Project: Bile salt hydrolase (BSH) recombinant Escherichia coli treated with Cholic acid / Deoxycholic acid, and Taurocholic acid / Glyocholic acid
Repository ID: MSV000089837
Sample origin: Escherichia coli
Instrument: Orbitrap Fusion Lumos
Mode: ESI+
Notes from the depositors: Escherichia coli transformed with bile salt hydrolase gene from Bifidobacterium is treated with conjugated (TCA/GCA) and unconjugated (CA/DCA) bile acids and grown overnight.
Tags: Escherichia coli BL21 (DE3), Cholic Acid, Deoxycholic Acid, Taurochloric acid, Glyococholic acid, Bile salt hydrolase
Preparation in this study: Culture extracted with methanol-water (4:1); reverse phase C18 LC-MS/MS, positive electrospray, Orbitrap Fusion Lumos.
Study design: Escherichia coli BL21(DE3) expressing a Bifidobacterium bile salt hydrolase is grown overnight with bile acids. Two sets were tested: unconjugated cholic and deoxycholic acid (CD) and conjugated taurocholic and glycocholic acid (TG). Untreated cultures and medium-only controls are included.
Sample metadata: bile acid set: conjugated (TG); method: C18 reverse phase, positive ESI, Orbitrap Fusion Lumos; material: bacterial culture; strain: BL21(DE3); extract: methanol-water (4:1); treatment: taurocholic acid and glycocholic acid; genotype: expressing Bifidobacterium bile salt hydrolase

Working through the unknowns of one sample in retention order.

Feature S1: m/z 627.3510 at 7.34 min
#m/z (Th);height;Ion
384.2325;100;C27H30NO+
229.1547;100;C11H21N2O3+
383.2292;78;C18H31N4O5+
230.1581;44;
155.0815;35;C7H11N2O2+
286.1762;32;C13H24N3O4+
127.0866;22;C6H11N2O+
287.1795;20;C22H23+
217.1336;14;C13H17N2O+
245.1285;13;C14H17N2O2+
218.1369;10;
531.3011;9;
156.0850;8;
246.1321;7;
ID: Tentatively Isoleucine, L-prolyl-phenylalanyl-prolylglycyl-prolyl-, CCC(C)C(NC(=O)C1CCCN1C(=O)CNC(=O)C1CCCN1C(=O)C(Cc1ccccc1)NC(=O)C1CCCN1)C(=O)O or a related isomer (C32H46N6O7, [M+H]+). Class: Polypeptides. Confidence 0.66.
Chance of each structure for C32H46N6O7 [M+H]+: Isoleucine, L-prolyl-phenylalanyl-prolylglycyl-prolyl-, CCC(C)C(NC(=O)C1CCCN1C(=O)CNC(=O)C1CCCN1C(=O)C(Cc1ccccc1)NC(=O)C1CCCN1)C(=O)O, p=66% | none of these, p=34%

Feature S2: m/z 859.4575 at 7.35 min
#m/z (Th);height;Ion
589.3065;100;
344.1817;70;C15H26N3O6+
588.3033;44;C29H42N5O8+
345.1851;37;C24H25O2+
227.1026;31;C10H15N2O4+
660.3433;26;
217.1335;16;C13H17N2O+
517.2852;16;
199.1076;13;C9H15N2O3+
173.1284;12;C8H17N2O2+
516.2819;10;C26H38N5O6+
228.1059;9;
659.3402;9;C32H47N6O9+
245.1284;8;C14H17N2O2+
ID: C41H63N8O12+; most likely C41H62N8O12 as [M+H]+. No structure assigned. This scan alone may not settle the call. Confidence 0.80.

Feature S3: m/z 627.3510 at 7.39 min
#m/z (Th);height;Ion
627.3500;100;C32H47N6O7+ precursor
383.2292;51;C18H31N4O5+
229.1548;39;C11H21N2O3+
286.1762;12;C13H24N3O4+
155.0816;10;C7H11N2O2+
127.0866;9;C6H11N2O+
217.1336;7;C13H17N2O+
245.1285;6;C14H17N2O2+
530.2976;4;C27H40N5O6+ (loss of C5H7NO)
337.2234;3;C17H29N4O3+
183.1493;2;C10H19N2O+
120.0808;2;
270.1448;2;
252.1343;2;
ID: Tentatively Isoleucine, L-prolyl-phenylalanyl-prolylglycyl-prolyl-, CCC(C)C(NC(=O)C1CCCN1C(=O)CNC(=O)C1CCCN1C(=O)C(Cc1ccccc1)NC(=O)C1CCCN1)C(=O)O or a related isomer (C32H46N6O7, [M+H]+). Class: Polypeptides. Confidence 0.54.
Chance of each structure for C32H46N6O7 [M+H]+: Isoleucine, L-prolyl-phenylalanyl-prolylglycyl-prolyl-, CCC(C)C(NC(=O)C1CCCN1C(=O)CNC(=O)C1CCCN1C(=O)C(Cc1ccccc1)NC(=O)C1CCCN1)C(=O)O, p=54% | CC(C)CC(NC(=O)C1CCCN1C(=O)CNC(=O)C1CCCN1C(=O)C(Cc1ccccc1)NC(=O)C1CCCN1)C(=O)O (in silico), p=3% | none of these, p=43%

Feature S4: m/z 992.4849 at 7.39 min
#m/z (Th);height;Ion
617.3047;100;C28H41N8O8+
992.4861;56;C47H66N11O13+ precursor
877.4204;41;
504.2205;36;C22H30N7O7+
600.2780;32;
357.1521;31;
376.1872;19;
860.3936;16;
261.1236;16;C14H17N2O3+
233.1288;16;C13H17N2O2+
489.2712;13;
229.0935;13;
340.1256;12;
583.2520;12;
ID: C47H66N11O13+; most likely C47H65N11O13 as [M+H]+. No structure assigned. Confidence 0.86.

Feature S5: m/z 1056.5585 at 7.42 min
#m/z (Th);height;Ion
1056.5582;100;C46H78N11O17+ precursor
843.4465;53;
284.1243;31;C12H18N3O5+
397.2087;25;
155.0816;14;C7H11N2O2+
369.2137;13;
838.4312;11;
709.3885;10;
496.2770;9;
925.4634;9;
610.3203;7;
625.3198;6;
468.2822;5;
127.0866;4;C6H11N2O+
ID: C46H78N11O17+; most likely C46H77N11O17 as [M+H]+. No structure assigned. Confidence 0.82.

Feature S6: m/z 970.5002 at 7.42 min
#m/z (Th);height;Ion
970.5005;100;C45H68N11O13+ precursor
644.3043;54;
399.1667;21;
853.4207;17;
725.3622;16;
758.3472;15;
256.1446;13;C15H18N3O+
284.1395;12;C16H18N3O2+
159.0918;9;C10H11N2+
527.2253;7;
125.0710;6;C6H9N2O+
953.4734;5;C45H65N10O13+ (loss of NH3)
952.4899;5;C45H66N11O12+ (loss of H2O)
836.3940;5;
ID: C45H68N11O13+; most likely C45H67N11O13 as [M+H]+. No structure assigned. Confidence 0.81.

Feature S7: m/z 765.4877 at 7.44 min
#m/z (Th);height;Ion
244.1292;100;C10H18N3O4+
765.4868;78;C37H65N8O9+ precursor
440.2506;65;C20H34N5O6+
522.3652;34;C27H48N5O5+
213.1598;13;C11H21N2O2+
310.2126;13;C16H28N3O3+
169.1336;11;C9H17N2O+
147.0764;11;C5H11N2O3+
185.1649;10;C10H21N2O+
553.3347;8;C26H45N6O7+
86.0964;8;C5H12N+
423.2968;8;
211.1441;7;C11H19N2O2+
494.3701;6;C26H48N5O4+
ID: C37H65N8O9+; most likely C37H64N8O9 as [M+H]+. No structure assigned. Confidence 0.75.

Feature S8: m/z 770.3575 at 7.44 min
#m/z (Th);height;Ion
230.1135;100;C9H16N3O4+
442.1821;48;
541.2504;36;
329.0980;21;C13H17N2O8+
86.0963;15;C5H12N+
213.0869;7;C9H13N2O4+
102.0549;7;C4H8NO2+
445.2292;6;C19H33N4O8+
329.1819;5;C14H25N4O5+
770.3534;4;C33H52N7O14+ precursor
414.1870;4;
311.0873;3;
ID: C33H52N7O14+; most likely C33H51N7O14 as [M+H]+. No structure assigned. Confidence 0.77.
